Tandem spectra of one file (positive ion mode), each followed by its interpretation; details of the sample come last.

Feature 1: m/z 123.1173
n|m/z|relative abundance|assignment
1|64.9283|7.3|
2|67.0552|19.0|C5H7+
3|68.9832|8.8|
4|79.0551|100.0|C6H7+
5|81.0708|58.3|C6H9+
6|86.9936|19.0|
7|87.9452|4.2|
8|95.0499|29.6|
9|95.0863|15.0|C7H11+
10|105.0040|23.6|
11|105.0342|15.3|
12|105.0450|6.9|
13|105.9556|4.0|
14|123.1174|26.6|precursor
-> Composition C9H15+; not identified further. A better scan would help confirm this. (p = 0.98). tR 9.0 min.

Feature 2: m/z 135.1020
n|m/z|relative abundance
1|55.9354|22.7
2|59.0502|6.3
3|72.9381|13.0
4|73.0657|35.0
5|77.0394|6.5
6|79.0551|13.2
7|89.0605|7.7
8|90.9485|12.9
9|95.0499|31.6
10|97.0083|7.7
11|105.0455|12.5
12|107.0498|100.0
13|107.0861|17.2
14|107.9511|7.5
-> Likely formula C6H14O3 ([M+H]+, ion C6H15O3+). Much of the strong signal is not assigned to this ion. tR 9.0 min.

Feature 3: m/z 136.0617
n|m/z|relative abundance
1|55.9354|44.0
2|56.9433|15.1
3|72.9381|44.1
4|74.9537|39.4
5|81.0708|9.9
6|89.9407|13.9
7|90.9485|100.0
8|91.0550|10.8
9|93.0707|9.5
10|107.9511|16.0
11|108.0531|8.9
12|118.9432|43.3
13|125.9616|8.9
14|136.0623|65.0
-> Tentative composition C5H6N5+. Much of the strong signal is not assigned to this ion. tR 9.0 min.

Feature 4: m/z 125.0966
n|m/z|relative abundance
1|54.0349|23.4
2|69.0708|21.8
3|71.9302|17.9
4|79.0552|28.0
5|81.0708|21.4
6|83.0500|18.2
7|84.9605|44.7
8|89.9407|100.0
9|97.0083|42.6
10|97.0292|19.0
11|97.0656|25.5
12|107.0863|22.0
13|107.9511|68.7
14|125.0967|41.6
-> Tentative composition C8H13O+. Much of the strong signal is not assigned to this ion. tR 9.0 min.

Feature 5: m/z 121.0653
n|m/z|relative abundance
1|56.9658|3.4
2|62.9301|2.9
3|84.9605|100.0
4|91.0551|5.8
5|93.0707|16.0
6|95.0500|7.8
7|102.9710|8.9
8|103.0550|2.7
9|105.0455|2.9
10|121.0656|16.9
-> Composition C8H9O+; not identified further. A better scan would help confirm this. Much of the strong signal is not assigned to this ion. tR 9.1 min.

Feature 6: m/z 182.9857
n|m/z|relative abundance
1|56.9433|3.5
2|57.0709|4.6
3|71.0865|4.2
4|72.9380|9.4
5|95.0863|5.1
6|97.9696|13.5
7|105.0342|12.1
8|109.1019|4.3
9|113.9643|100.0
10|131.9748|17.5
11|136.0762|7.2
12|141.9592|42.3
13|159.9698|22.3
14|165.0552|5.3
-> Reads as inorganic or metal-containing ion. (p = 0.80). tR 9.1 min.

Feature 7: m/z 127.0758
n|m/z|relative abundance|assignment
1|57.0345|6.9|C3H5O+
2|57.0709|5.7|C4H9+
3|67.0552|25.7|C5H7+
4|69.0708|25.2|C5H9+
5|71.0501|12.1|C4H7O+
6|79.0551|5.0|C6H7+
7|81.0707|29.2|C6H9+
8|83.0500|4.1|C5H7O+
9|85.0656|10.5|C5H9O+
10|99.0040|7.1|
11|109.0658|8.5|C7H9O+
12|109.1018|100.0|
13|110.1052|3.1|
14|127.0760|6.8|precursor
-> Likely formula C7H10O2 ([M+H]+, ion C7H11O2+). (p = 0.88). tR 9.1 min.

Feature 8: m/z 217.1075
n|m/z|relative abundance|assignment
1|55.0552|5.9|C4H7+
2|69.0708|21.7|C5H9+
3|70.0661|4.0|
4|83.0500|9.5|C5H7O+
5|84.0816|7.6|
6|89.0605|21.9|C4H9O2+
7|101.0604|13.3|C5H9O2+
8|111.0447|65.5|C6H7O2+
9|111.1175|21.5|C8H15+
10|129.0552|12.6|C6H9O3+
11|155.0707|87.1|C8H11O3+
12|173.0814|100.0|C8H13O4+
13|199.0971|10.6|C10H15O4+
14|217.1078|56.4|precursor
-> [M+H]+ of C10H16O5; best candidate, uncertain: Lactone G (AA-DEG), O=C1CCCCC(=O)OCCOCCO1. (p = 0.61). tR 9.1 min.
Ranked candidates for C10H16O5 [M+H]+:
Lactone G (AA-DEG), O=C1CCCCC(=O)OCCOCCO1 (0.61)
something else (0.39)

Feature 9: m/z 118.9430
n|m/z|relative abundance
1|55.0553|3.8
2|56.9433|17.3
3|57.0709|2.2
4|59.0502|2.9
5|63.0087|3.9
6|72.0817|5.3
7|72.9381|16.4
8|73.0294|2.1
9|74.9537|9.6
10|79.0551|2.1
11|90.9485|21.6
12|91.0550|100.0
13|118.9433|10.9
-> Likely iron adduct ion: FeCH3O3+. (p = 0.97). tR 9.1 min.

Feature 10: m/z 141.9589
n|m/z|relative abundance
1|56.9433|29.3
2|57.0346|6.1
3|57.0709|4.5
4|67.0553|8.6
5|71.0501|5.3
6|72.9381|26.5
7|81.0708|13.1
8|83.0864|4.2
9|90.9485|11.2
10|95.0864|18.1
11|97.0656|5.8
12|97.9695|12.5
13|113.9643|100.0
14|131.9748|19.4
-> Likely iron adduct ion: FeC3H4NO2+. (p = 0.97). tR 9.1 min.

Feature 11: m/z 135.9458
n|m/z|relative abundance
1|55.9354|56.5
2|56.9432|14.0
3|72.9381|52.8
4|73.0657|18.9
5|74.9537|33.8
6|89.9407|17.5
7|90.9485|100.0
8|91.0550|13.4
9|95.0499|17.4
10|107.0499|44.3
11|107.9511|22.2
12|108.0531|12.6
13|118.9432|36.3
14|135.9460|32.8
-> Reads as inorganic or metal-containing ion. (p = 0.80). tR 9.1 min.

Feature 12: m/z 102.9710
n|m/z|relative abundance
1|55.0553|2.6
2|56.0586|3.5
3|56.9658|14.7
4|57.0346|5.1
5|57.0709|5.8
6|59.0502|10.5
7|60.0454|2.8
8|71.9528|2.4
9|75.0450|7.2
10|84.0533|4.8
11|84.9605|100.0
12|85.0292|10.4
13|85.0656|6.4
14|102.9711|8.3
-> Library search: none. Formula: undetermined. Neutral losses: H2O to 84.9605, CH2O2 to 56.9658. tR 9.2 min.

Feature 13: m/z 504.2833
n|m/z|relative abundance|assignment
1|70.0661|55.1|C4H8N+
2|72.0817|8.5|C4H10N+
3|84.0816|10.9|C5H10N+
4|86.0973|8.4|C5H12N+
5|98.0608|19.6|C5H8NO+
6|110.0720|8.7|C5H8N3+
7|116.0713|25.5|C5H10NO2+
8|126.0556|41.0|C6H8NO2+
9|167.1187|8.7|C9H15N2O+
10|195.1136|39.4|C10H15N2O2+
11|213.1242|91.2|C10H17N2O3+
12|310.1772|100.0|C15H24N3O4+
13|407.2303|49.3|C20H31N4O5+
14|504.2850|20.9|precursor
-> Tentatively O=C(O)C1CCCN1C(=O)C1CCCN1C(=O)C1CCCN1C(=O)C1CCCN1C(=O)C1CCCN1 or a related isomer (C25H37N5O6, [M+H]+). (p = 0.52). tR 9.2 min.
Ranked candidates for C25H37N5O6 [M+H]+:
O=C(O)C1CCCN1C(=O)C1CCCN1C(=O)C1CCCN1C(=O)C1CCCN1C(=O)C1CCCN1 (0.45)
something else (0.55)

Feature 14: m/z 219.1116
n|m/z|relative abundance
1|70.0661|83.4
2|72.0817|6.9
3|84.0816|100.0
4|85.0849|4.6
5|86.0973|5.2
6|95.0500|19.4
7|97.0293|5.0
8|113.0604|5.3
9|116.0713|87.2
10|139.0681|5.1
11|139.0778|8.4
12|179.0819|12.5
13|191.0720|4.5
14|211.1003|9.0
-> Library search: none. Formula: undetermined. Small ions: 116.0713 C5H10NO2+, 113.0604 C6H9O2+, 95.0500 C6H7O+, 86.0973 C5H12N+, 84.0816 C5H10N+, 72.0817 C4H10N+, 70.0661 C4H8N+. Commonly read as 84.0816 (lysine or pipecolate immonium), 70.0661 (proline immonium), though other structures fit. tR 9.2 min.

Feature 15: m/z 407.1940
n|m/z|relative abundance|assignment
1|70.0672|30.8|
2|72.0828|12.2|
3|84.0829|13.7|
4|86.0985|14.9|
5|116.0727|17.7|
6|214.1347|9.4|C13H16N3+
7|242.1297|16.5|C14H16N3O+
8|284.1404|17.9|C16H18N3O2+
9|317.1619|12.7|C16H21N4O3+
10|329.1620|47.3|C17H21N4O3+
11|347.1725|100.0|C17H23N4O4+
12|371.1725|33.8|C19H23N4O4+
13|389.1832|33.6|C19H25N4O5+
14|407.1923|14.2|precursor
-> Tentative composition C19H27N4O6+. (p = 0.56). tR 9.2 min.

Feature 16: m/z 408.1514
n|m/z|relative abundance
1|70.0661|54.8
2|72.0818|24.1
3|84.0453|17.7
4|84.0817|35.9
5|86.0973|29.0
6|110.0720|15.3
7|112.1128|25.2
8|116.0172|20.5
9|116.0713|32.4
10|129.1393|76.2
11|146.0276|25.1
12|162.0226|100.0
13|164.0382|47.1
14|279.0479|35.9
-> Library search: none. Formula: undetermined. Neutral losses: C12H20O10 to 84.0453. Small ions: 129.1393 C7H17N2+, 116.0713 C5H10NO2+, 112.1128 C7H14N+, 110.0720 C5H8N3+, 86.0973 C5H12N+, 84.0817 C5H10N+, 84.0453 C4H6NO+, 72.0818 C4H10N+, 70.0661 C4H8N+. Commonly read as 110.0720 (histidine immonium), 86.0973 (leucine or isoleucine immonium), 84.0817 (lysine or pipecolate immonium), though other structures fit. tR 9.3 min.

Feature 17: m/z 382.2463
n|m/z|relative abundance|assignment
1|70.0661|58.9|C4H8N+
2|72.0817|13.3|C4H10N+
3|84.0453|10.5|C4H6NO+
4|84.0817|24.4|C5H10N+
5|86.0973|39.3|C5H12N+
6|110.0720|100.0|C5H8N3+
7|116.0713|31.9|C5H10NO2+
8|129.1029|11.8|C6H13N2O+
9|130.0869|8.3|C6H12NO2+
10|136.0763|9.6|C8H10NO+
11|138.0666|9.4|C6H8N3O+
12|178.1346|9.0|C10H16N3+
13|223.1562|80.2|C11H19N4O+
14|251.1512|71.8|C12H19N4O2+
-> Tentatively CCC(C)C(NC(=O)C(Cc1cnc[nH]1)NC(=O)C(N)CC(C)C)C(=O)O or a related isomer (C18H31N5O4, [M+H]+). Likely class: Polypeptides. (p = 0.52). tR 9.3 min.

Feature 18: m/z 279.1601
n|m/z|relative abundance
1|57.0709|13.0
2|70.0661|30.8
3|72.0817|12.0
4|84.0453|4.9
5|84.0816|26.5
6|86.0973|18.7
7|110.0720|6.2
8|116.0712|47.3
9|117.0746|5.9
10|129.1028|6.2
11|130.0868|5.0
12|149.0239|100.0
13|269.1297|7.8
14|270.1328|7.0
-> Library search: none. Formula: undetermined. Small ions: 129.1028 C6H13N2O+, 116.0712 C5H10NO2+, 110.0720 C5H8N3+, 86.0973 C5H12N+, 84.0816 C5H10N+, 72.0817 C4H10N+, 70.0661 C4H8N+. Commonly read as 86.0973 (leucine or isoleucine immonium), 84.0816 (lysine or pipecolate immonium), 70.0661 (proline immonium), though other structures fit. tR 9.3 min.

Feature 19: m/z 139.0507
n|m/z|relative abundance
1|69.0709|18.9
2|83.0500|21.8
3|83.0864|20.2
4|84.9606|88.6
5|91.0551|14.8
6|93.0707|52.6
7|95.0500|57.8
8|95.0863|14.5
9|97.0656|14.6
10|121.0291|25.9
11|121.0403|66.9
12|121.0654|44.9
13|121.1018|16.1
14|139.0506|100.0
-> Likely formula C6H6N2O2 ([M+H]+, ion C6H7N2O2+). Much of the strong signal is not assigned to this ion. tR 9.3 min.

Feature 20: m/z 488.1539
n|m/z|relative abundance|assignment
1|70.0661|7.9|C4H8N+
2|84.0816|5.5|C5H10N+
3|86.0357|10.6|
4|120.0450|29.8|C7H6NO+
5|152.0459|6.3|C6H6N3O2+
6|176.0574|20.8|C7H6N5O+
7|194.0679|100.0|
8|271.0836|28.6|
9|296.0789|5.0|
10|313.1055|18.2|
11|317.0893|13.4|C14H13N4O5+
12|341.1006|14.6|
13|359.1112|5.2|C15H15N6O5+
14|488.1543|8.4|precursor
-> Tentative composition C20H22N7O8+. (p = 0.56). tR 9.3 min.

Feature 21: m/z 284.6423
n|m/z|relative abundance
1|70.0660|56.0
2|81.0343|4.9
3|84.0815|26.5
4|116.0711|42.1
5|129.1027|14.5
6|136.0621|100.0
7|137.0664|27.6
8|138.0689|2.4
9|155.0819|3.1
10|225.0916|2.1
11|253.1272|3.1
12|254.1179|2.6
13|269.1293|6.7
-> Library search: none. Formula: undetermined. Small ions: 84.0815 C5H10N+, 70.0660 C4H8N+. Commonly read as 84.0815 (lysine or pipecolate immonium), 70.0660 (proline immonium), though other structures fit. tR 9.3 min.

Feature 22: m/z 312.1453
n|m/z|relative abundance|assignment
1|70.0661|4.9|C4H8N+
2|72.0817|2.2|
3|84.0816|4.3|C5H10N+
4|86.0973|3.2|
5|100.0765|5.9|C5H10NO+
6|101.0604|18.9|C5H9O2+
7|116.0713|4.5|C5H10NO2+
8|118.0869|100.0|C5H12NO2+
9|165.0552|19.3|C9H9O3+
10|195.0659|41.5|C10H11O4+
-> Tentative composition C15H22NO6+. (p = 0.66). tR 9.4 min.

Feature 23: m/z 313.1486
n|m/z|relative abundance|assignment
1|70.0661|15.7|C4H8N+
2|84.0816|10.4|C5H10N+
3|86.0973|8.9|C5H12N+
4|101.0604|20.1|
5|116.0713|12.5|C5H10NO2+
6|118.0868|100.0|C5H12NO2+
7|119.0903|23.9|
8|165.0552|18.8|
9|166.0587|8.8|
10|175.1197|7.7|C6H15N4O2+
11|176.0573|21.9|
12|195.0660|31.8|
13|196.0694|19.3|
14|295.0949|13.1|
-> Tentative composition C8H21N6O7+. May be an in-source fragment. (p = 0.50). tR 9.4 min.

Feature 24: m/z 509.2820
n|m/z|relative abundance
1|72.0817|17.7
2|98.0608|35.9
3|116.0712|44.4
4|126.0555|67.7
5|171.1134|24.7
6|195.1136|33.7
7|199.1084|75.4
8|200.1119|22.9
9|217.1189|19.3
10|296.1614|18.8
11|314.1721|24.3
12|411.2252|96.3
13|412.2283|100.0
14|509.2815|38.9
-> Likely formula C24H37N5O7 ([M+H]+, ion C24H38N5O7+). Likely class: Polypeptides. What was isolated is the M+1 isotope of that ion. (p = 0.85). tR 9.4 min.

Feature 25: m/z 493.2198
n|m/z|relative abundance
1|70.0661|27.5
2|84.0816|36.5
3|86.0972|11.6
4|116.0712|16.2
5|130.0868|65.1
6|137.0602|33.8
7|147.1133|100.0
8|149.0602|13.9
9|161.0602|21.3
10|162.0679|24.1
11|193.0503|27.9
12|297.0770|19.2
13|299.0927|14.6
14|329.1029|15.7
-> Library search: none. Formula candidates: C24H33N2O9+ (92% of fragment height). Small ions: 147.1133 C6H15N2O2+, 130.0868 C6H12NO2+, 116.0712 C5H10NO2+, 86.0972 C5H12N+, 84.0816 C5H10N+, 70.0661 C4H8N+. Commonly read as 84.0816 (lysine or pipecolate immonium), 70.0661 (proline immonium), though other structures fit. tR 9.4 min.

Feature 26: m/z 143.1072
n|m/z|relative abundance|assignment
1|55.0553|60.8|C4H7+
2|69.0708|73.1|C5H9+
3|71.0501|28.2|C4H7O+
4|80.9405|24.5|
5|83.0863|62.5|C6H11+
6|84.9605|100.0|
7|85.0656|19.4|C5H9O+
8|97.0655|64.1|C6H9O+
9|97.1019|67.4|C7H13+
10|107.0862|23.2|C8H11+
11|120.0242|18.8|
12|125.0603|26.7|
13|125.0967|34.2|C8H13O+
14|143.1071|19.1|precursor
-> Likely formula C8H14O2 ([M+H]+, ion C8H15O2+). (p = 0.83). tR 9.5 min.

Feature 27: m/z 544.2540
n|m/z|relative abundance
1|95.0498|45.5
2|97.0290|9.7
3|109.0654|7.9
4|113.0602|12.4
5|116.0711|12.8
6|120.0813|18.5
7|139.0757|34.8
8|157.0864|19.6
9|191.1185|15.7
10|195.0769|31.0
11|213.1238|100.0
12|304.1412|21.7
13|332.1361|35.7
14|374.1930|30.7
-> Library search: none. Formula: undetermined. Small ions: 120.0813 C8H10N+, 116.0711 C5H10NO2+, 113.0602 C6H9O2+, 109.0654 C7H9O+, 97.0290 C5H5O2+, 95.0498 C6H7O+. Commonly read as 120.0813 (phenylalanine immonium), though other structures fit. tR 9.5 min.

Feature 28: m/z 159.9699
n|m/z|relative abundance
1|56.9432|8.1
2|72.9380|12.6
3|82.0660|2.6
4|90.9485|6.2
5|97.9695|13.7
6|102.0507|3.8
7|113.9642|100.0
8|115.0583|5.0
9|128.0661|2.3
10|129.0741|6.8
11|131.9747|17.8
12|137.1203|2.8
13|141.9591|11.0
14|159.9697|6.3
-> Reads as inorganic or metal-containing ion. (p = 0.80). tR 9.5 min.

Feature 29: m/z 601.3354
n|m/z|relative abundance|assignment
1|86.0972|7.6|C5H12N+
2|98.0607|16.8|C5H8NO+
3|116.0711|14.2|C5H10NO2+
4|126.0554|33.0|C6H8NO2+
5|167.1183|7.9|C9H15N2O+
6|195.1134|37.9|C10H15N2O2+
7|213.1239|100.0|C10H17N2O3+
8|300.1311|9.6|C11H18N5O5+
9|310.1768|97.5|
10|395.2130|5.3|C27H27N2O+
11|407.2297|97.6|C20H31N4O5+
12|408.2327|5.2|
13|504.2834|26.0|C25H38N5O6+
14|601.3398|8.3|precursor
-> Tentatively O=C(O)C1CCCN1C(=O)C1CCCN1C(=O)C1CCCN1C(=O)C1CCCN1C(=O)C1CCCN1C(=O)C1CCCN1 or a related isomer (C30H44N6O7, [M+H]+). (p = 0.52). tR 9.5 min.
Ranked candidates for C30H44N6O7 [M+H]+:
O=C(O)C1CCCN1C(=O)C1CCCN1C(=O)C1CCCN1C(=O)C1CCCN1C(=O)C1CCCN1C(=O)C1CCCN1 (0.39)
something else (0.61)

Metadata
Source given for the study: C57BL/6
Mass spectrometer: Q-Exactive
Study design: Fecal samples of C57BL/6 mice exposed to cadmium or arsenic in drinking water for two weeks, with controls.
This injection: method: nanoLC Q-Exactive positive DDA
Project: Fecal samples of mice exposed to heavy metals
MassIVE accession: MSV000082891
